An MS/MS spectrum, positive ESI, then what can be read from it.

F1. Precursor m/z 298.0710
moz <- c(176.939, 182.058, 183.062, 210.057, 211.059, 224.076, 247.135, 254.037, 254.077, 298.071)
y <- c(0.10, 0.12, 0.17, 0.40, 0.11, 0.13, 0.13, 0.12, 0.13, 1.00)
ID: C16H12NO5+; most likely C16H11NO5 as [M+H]+. No structure assigned. tR 2.4 min.

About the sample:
Study organism: Homo sapiens
Acquired on: maXis
Study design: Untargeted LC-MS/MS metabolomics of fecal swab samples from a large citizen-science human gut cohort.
Study: AmericanGut3K dataset
Tags: Fecal
